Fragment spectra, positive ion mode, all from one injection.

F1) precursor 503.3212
- Main peaks: 120.0807	199.1804 [C11H23N2O+]	227.1754 [C12H23N2O2+]	233.1649 [C14H21N2O+]	243.1703 [C12H23N2O3+]	261.1598 [C15H21N2O2+]	273.1234 [C15H17N2O3+]	277.1546 [C15H21N2O3+]
- Other peaks: 234.1683	245.1285 [C14H17N2O2+]	277.1184 [C14H17N2O4+]	372.2285 [C21H30N3O3+ (C6H13NO2 lost)]	390.2387 [C21H32N3O4+ (C6H11NO lost)]	503.3228 [C27H43N4O5+ (precursor)]
Result: Likely formula C27H42N4O5 ([M+H]+, ion C27H43N4O5+). (p = 0.90). Observed at 5.2 min.
Candidates for C27H42N4O5 [M+H]+, with the chance of each: CCC(C)C1N=C(O)C(Cc2ccccc2)N=C(O)C(C(C)C(C)O)N=C(O)C(C(C)CC)N=C1O (0.13); something else (0.87)

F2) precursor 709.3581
- Main peaks: 120.0807	211.1442 [C11H19N2O2+]	233.1650 [C14H21N2O+]	239.1391 [C12H19N2O3+]	261.1599 [C15H21N2O2+]	262.1634	316.1657	340.2024	374.2440 [C21H32N3O3+]	403.1326 [C20H23N2O5S+]	431.1272 [C21H23N2O6S+]	432.1801 [C18H30N3O7S+]	466.1649 [C21H28N3O7S+]	579.2491
Result: Ion formula probably C33H53N6O9S+. (p = 0.56). Observed at 5.2 min.

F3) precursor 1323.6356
- Main peaks: 211.1441	233.1649 [C14H21N2O+]	239.1390	261.1597	289.0852	316.1655	373.1216	374.2439	401.1166	402.1694	436.1537	486.2057	514.2004	549.2375
Result: Likely formula C32H47N5O8S ([2M+H]+, ion C64H95N10O16S2+). Another ion of the same compound would help confirm this. (p = 0.72). Observed at 5.2 min.

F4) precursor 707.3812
- Main peaks: 211.1442 [C11H19N2O2+]	233.1650 [C14H21N2O+]	239.1392 [C12H19N2O3+]	261.1599 [C15H21N2O2+]	368.1969 [C21H26N3O3+]	373.1219 [C27H17O2+]	374.2442 [C21H32N3O3+]	401.1169 [C28H17O3+]	402.1697 [C25H24NO4+]	436.1541 [C28H22NO4+]	486.2061 [C33H28NO3+]	521.2737 [C29H37N4O5+ (C13H14O lost)]	522.2767 [C33H36N3O3+ (C9H15NO3 lost)]	549.2377 [C34H33N2O5+ (C8H18N2O lost)]
Result: Ion formula probably C42H51N4O6+. (p = 0.56). Observed at 5.2 min.

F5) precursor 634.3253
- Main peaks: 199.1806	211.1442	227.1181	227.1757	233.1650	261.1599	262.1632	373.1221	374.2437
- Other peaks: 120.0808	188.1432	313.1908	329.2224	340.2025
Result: No confident match or formula. Observed at 5.3 min.

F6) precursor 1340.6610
- Main peaks: 211.1442	233.1649 [C14H21N2O+]	239.1391	261.1599	374.2440	401.1168	402.1696	436.1540	486.2059	499.2921	514.2006	515.2535	549.2379	662.3224
Result: Likely formula C32H47N5O8S ([2M+NH4]+, ion C64H98N11O16S2+). Another ion of the same compound would help confirm this. (p = 0.75). Observed at 5.3 min.

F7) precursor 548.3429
- Main peaks: 120.0808	199.1806 [C11H23N2O+]	227.1755 [C12H23N2O2+]	233.1650 [C14H21N2O+]	243.1705 [C12H23N2O3+]	261.1599 [C15H21N2O2+]	277.1184 [C14H17N2O4+]	285.1232 [C16H17N2O3+]	373.1215	390.2028 [C20H28N3O5+ (C8H18N2O lost)]	418.1980 [C21H28N3O6+ (C7H18N2 lost)]	529.2396	530.2429
- Other peaks: 305.1134 [C15H17N2O5+]
Result: Ion formula probably C28H46N5O6+. (p = 0.76). Observed at 5.3 min.

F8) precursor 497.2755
- Main peaks: 124.0394 [C6H6NO2+]	181.1336 [C10H17N2O+]	243.1130 [C14H15N2O2+]	271.1078 [C15H15N2O3+]	339.1707 [C20H23N2O3+ (C7H14N2O2 lost)]	356.1967 [C20H26N3O3+ (C7H11NO2 lost)]	384.1918 [C21H26N3O4+ (C6H11NO lost)]
- Other peaks: 120.0807	123.0805 [C8H11O+]	233.1648 [C14H21N2O+]	237.1231 [C12H17N2O3+]	245.1290 [C14H17N2O2+]	272.1107	273.1236 [C15H17N2O3+]
Result: Ion formula probably C27H37N4O5+. (p = 0.72). Observed at 5.3 min.

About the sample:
Sample origin: Streptomyces sp.
MS platform: Q Exactive
Sample: time: 14 days; medium: ISP-2 agar; extract: methanol; method: C18 reversed phase, positive mode DDA, Q Exactive; material: culture extract
Data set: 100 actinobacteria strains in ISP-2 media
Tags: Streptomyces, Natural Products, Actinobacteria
